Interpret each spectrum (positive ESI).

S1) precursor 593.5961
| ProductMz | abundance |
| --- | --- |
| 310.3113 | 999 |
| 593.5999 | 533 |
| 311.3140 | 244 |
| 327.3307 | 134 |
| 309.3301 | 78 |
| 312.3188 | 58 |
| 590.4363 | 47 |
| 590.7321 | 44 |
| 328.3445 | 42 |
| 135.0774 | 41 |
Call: [M+H]+ of C38H76N2O2; a weak lead is CCCCCCCCCCCCCCCCCC(=O)NCCNC(=O)CCCCCCCCCCCCCCCCC or something close to it. This scan alone may not settle the call. Observed at 10.9 min.
Peaks: m/z 593.5999 precursor; m/z 310.3113 C20H40NO+
Chance of each structure for C38H76N2O2 [M+H]+: CCCCCCCCCCCCCCCCCC(=O)NCCNC(=O)CCCCCCCCCCCCCCCCC 63%; CC(C)CCCCCCCCCCCCCCC(=O)NCCNC(=O)CCCCCCCCCCCCCCC(C)C 4%; something else 33%

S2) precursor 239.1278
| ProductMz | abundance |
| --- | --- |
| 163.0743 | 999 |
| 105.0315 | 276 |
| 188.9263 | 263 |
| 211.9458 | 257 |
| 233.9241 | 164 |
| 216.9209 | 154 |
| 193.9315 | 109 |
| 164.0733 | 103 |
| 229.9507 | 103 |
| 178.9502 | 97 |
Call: Best ion formula, uncertain: C13H19O4+. Some main peaks are unassigned, so the spectrum may be mixed. Observed at 11.4 min.

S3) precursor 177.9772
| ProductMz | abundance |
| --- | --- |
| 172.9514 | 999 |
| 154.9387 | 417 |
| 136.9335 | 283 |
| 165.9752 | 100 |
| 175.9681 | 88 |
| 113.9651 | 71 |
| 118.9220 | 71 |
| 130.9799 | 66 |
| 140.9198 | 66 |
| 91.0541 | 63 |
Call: Likely inorganic or metal-containing ion. Observed at 11.2 min.

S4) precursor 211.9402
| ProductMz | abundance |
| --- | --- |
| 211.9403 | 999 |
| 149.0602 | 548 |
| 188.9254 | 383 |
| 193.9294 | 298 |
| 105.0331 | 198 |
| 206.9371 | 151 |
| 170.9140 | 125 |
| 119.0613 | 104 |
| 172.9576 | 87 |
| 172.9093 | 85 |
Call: Likely inorganic or metal-containing ion. Observed at 11.1 min.

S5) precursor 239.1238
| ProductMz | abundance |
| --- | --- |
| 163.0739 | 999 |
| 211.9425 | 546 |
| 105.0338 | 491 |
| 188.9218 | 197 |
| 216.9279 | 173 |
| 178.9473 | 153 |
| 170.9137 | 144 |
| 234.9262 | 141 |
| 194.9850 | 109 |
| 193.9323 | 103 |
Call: Best ion formula, uncertain: C11H20NaO4+. This scan alone may not settle the call. Some main peaks are unassigned, so the spectrum may be mixed. Observed at 11.4 min.

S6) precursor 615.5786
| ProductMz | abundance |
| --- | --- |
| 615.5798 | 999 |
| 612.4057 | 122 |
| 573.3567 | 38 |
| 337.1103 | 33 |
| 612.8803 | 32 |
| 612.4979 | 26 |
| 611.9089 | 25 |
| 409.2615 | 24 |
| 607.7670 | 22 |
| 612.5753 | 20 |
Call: Best ion formula, uncertain: C38H76N2NaO2+. This ion alone may not settle the call. Observed at 10.8 min.

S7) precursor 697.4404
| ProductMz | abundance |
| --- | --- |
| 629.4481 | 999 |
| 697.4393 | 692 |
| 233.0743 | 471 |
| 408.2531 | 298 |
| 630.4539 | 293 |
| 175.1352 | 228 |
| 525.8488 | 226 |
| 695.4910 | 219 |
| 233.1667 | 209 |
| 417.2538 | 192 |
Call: Best ion formula, uncertain: C38H62N2NaO8+. This ion alone may not settle the call. Observed at 10.8 min.
Peaks: m/z 697.4393 precursor; m/z 408.2531 C26H34NO3+; m/z 233.0743 C6H14N2NaO6+; m/z 175.1352 C12H17N+•

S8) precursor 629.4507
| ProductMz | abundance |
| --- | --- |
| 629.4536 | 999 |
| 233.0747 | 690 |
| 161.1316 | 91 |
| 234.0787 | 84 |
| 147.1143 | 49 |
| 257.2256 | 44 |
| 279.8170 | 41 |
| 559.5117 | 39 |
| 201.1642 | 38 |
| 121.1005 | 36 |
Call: Best ion formula, uncertain: C37H61N2O6+. This scan alone may not settle the call. Observed at 10.8 min.

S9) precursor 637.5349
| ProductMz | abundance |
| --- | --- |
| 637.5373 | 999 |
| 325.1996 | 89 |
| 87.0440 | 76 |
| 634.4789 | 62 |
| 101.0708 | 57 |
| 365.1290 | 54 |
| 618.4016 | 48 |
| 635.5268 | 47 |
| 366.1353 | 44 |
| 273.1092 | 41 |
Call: Likely inorganic or metal-containing ion. This scan alone may not settle the call. Observed at 10.8 min.

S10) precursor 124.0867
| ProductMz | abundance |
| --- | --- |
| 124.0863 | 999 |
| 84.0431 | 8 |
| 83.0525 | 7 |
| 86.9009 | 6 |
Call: C6H10N3+; most likely C6H9N3 as [M+H]+. No structure assigned. Observed at 11.0 min.

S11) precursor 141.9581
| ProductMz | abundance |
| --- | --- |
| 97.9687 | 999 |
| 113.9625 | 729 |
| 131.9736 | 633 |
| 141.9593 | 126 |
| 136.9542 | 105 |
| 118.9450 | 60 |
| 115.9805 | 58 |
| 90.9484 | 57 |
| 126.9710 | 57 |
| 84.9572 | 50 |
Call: Likely inorganic or metal-containing ion. Observed at 11.2 min.

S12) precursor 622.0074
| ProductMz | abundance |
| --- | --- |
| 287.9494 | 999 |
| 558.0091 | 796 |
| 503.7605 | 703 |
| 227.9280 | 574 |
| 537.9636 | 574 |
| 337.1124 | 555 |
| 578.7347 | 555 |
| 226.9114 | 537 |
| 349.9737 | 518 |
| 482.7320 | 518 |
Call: Likely inorganic or metal-containing ion. Observed at 11.6 min.

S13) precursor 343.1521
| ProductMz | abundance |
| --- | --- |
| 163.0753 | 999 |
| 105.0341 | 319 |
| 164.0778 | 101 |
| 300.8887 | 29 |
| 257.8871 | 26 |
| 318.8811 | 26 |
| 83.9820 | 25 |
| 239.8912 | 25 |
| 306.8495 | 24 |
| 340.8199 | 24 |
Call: [M+H]+ of C20H22O5; a weak lead is Di(propylene glycol) dibenzoate, CC(COCC(C)OC(=O)c1ccccc1)OC(=O)c1ccccc1 or something close to it. This scan alone may not settle the call. Observed at 11.3 min.
Peaks: m/z 163.0753 C10H11O2+; m/z 105.0341 C7H5O+
Chance of each structure for C20H22O5 [M+H]+: Di(propylene glycol) dibenzoate, CC(COCC(C)OC(=O)c1ccccc1)OC(=O)c1ccccc1 47%; 2-(2-benzoyloxypropoxy)propyl benzoate, CC(COC(=O)c1ccccc1)OCC(C)OC(=O)c1ccccc1 7%; 3-(3-benzoyloxypropoxy)propyl benzoate, O=C(OCCCOCCCOC(=O)c1ccccc1)c1ccccc1 5%; something else 41%

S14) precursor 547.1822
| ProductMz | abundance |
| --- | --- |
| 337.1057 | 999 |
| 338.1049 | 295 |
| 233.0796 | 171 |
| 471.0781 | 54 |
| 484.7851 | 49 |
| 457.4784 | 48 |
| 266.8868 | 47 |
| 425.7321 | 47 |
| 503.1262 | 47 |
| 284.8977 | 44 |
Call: Best ion formula, uncertain: C27H31O12+. This scan alone may not settle the call. Observed at 11.7 min.
Peaks: m/z 337.1057 C20H17O5+; m/z 233.0796 C13H13O4+
Chance of each structure for C27H30O12 [M+H]+: COc1cc(C2Oc3c(OC)cc(C=CC(=O)OC4CC(O)(C(=O)O)CC(O)C4O)cc3C2CO)ccc1O 14%; COc1cc(C2Oc3c(OC)cc(C=CC(=O)OC4C(O)CC(O)(C(=O)O)CC4O)cc3C2CO)ccc1O 3%; something else 83%

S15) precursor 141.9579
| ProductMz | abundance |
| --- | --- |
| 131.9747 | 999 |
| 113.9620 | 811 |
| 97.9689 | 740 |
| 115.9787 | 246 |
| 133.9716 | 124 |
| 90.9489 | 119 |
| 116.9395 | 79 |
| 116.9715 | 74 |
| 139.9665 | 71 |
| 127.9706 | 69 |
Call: Likely inorganic or metal-containing ion. Observed at 12.0 min.

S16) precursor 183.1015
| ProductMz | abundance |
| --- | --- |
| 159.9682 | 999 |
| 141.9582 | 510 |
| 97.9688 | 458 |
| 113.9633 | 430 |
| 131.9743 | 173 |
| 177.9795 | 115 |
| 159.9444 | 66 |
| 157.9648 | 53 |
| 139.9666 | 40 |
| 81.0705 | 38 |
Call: Likely inorganic or metal-containing ion. Observed at 11.5 min.

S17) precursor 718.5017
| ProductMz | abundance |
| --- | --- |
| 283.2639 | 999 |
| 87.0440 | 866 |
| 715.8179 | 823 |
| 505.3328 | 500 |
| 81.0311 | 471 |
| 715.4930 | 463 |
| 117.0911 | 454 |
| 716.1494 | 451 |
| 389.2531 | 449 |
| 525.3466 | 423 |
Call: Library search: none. No formula scored well. Low-mass fragments fit 117.0911 C6H13O2+, 87.0440 C4H7O2+. Observed at 10.8 min.

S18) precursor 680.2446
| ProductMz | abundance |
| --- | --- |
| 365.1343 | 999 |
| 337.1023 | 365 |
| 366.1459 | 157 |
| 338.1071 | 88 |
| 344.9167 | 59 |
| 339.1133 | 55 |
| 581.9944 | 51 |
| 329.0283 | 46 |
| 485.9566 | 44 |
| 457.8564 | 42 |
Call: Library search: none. Formula candidates: C34H38N3O12+, score 0.10. Observed at 11.6 min.

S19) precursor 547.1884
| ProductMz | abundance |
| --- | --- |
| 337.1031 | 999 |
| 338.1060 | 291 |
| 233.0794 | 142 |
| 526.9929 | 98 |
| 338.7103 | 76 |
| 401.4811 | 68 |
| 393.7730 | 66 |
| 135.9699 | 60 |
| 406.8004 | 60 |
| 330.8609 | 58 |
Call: Best ion formula, uncertain: C30H31N2O6S+. This scan alone may not settle the call. Observed at 11.6 min.
Peaks: m/z 337.1031 C24H17S+; m/z 233.0794 C13H13O4+; m/z 135.9699 C2H2NO4S+

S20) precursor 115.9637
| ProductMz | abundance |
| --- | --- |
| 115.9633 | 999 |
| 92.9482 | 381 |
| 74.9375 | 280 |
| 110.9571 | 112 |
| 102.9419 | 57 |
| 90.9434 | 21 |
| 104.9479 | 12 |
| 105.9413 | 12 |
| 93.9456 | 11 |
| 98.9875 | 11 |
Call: Likely inorganic or metal-containing ion. Observed at 11.1 min.

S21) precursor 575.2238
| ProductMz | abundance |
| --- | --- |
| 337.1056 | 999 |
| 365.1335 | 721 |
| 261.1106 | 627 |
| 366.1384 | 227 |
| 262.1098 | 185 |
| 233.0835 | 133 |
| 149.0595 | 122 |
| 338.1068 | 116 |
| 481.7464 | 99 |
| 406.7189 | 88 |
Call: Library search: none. Formula candidates: C28H35N2O11+, score 0.10. Observed at 11.8 min.

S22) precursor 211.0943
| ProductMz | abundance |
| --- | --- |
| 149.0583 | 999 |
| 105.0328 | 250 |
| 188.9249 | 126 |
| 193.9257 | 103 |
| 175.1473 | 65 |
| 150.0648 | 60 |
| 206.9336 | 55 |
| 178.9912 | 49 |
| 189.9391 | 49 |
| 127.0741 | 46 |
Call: Best ion formula, uncertain: C9H16NaO4+. The call may need more than this one scan. Observed at 11.3 min.

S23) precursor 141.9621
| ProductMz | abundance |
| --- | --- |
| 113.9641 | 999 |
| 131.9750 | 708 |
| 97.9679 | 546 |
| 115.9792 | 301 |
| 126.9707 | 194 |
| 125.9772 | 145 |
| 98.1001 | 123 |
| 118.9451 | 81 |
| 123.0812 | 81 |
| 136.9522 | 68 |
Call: Likely inorganic or metal-containing ion. Observed at 12.0 min.

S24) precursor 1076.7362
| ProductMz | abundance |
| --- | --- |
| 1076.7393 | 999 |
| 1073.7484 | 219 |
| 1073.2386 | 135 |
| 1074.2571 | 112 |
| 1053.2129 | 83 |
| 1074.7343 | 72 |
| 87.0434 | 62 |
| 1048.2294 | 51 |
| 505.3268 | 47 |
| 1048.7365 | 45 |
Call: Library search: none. No formula scored well. Precursor loses CO to 1048.7365. Low-mass fragments fit 87.0434 C4H7O2+. Observed at 10.7 min.

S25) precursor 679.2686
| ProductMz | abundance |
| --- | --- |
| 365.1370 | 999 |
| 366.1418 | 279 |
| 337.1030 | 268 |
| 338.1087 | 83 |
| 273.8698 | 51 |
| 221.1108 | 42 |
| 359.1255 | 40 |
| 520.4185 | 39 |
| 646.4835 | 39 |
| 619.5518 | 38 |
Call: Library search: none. Formula candidates: C36H43N2O9S+, score 0.08. Observed at 11.7 min.

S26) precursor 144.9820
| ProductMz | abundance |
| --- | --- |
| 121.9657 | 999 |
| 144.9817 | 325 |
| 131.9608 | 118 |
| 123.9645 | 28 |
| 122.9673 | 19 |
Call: Likely inorganic or metal-containing ion. Observed at 11.0 min.

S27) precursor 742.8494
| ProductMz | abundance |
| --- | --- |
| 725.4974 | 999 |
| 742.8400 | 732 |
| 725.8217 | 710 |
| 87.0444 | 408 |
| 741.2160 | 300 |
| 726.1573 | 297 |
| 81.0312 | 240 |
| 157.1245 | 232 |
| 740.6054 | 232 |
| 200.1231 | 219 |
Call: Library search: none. No formula scored well. Precursor loses NH3 to 725.8217. Low-mass fragments fit 87.0444 C4H7O2+. Observed at 11.0 min.

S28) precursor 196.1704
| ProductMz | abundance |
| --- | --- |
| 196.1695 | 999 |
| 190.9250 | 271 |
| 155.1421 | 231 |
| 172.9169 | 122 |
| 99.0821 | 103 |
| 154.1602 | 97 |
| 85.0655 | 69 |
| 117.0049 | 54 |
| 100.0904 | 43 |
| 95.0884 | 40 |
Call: The ion is C12H22NO+. This scan alone may not settle the call. Observed at 11.1 min.

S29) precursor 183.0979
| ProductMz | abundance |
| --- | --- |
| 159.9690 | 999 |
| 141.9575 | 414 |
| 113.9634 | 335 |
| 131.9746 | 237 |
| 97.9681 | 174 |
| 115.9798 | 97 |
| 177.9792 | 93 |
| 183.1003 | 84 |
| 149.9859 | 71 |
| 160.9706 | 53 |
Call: Likely inorganic or metal-containing ion. Observed at 11.5 min.

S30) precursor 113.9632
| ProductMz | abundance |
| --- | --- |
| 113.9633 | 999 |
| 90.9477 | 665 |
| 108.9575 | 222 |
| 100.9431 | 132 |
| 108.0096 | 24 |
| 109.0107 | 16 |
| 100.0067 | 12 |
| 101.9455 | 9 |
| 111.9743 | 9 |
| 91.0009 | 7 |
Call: Likely inorganic or metal-containing ion. Observed at 11.1 min.

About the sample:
Sample origin: Homo sapiens
MS platform: maXis
Preparation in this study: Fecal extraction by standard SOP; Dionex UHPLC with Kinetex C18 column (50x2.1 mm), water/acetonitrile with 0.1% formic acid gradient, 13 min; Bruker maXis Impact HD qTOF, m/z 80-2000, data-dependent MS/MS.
Run details: material: feces
Dataset: Danone fermentation study
Tags: fecal, fermentation, fermented foods
